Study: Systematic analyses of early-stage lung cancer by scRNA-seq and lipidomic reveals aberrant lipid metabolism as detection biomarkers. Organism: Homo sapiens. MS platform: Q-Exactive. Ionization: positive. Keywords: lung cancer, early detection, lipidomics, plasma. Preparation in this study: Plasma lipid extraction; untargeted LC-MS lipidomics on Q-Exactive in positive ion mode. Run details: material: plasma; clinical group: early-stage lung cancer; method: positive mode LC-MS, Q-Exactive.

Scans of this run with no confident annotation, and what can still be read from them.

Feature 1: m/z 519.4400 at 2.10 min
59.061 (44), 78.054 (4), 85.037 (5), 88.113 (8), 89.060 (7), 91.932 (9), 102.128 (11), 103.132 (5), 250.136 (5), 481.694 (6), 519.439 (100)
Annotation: Ion formula probably C31H60NaO4+. This ion alone may not settle the call.

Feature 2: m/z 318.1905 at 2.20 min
55.019 (1), 59.061 (20), 67.055 (2), 81.070 (12, C6H9+), 83.996 (1), 84.082 (23), 84.973 (1), 88.113 (2), 91.929 (2), 95.086 (1), 103.040 (28, C4H7O3+), 113.060 (12, C6H9O2+), 120.066 (5), 123.117 (32, C9H15+), 124.121 (2), 160.097 (100, C7H14NO3+), 161.100 (8), 186.113 (2), 219.175 (5), 225.268 (1), 318.192 (65, precursor)
Annotation: Ion formula probably C15H28NO6+. A better scan would help confirm this. (p = 0.72)

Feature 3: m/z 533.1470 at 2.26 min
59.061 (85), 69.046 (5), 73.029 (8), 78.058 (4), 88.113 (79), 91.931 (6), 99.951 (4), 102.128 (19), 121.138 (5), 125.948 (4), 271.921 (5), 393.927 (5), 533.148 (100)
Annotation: Small ions: 102.128 C6H16N+, 88.113 C5H14N+, 73.029 C3H5O2+, 69.046 C3H5N2+, 59.061 C2H7N2+. Formula: undetermined. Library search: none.
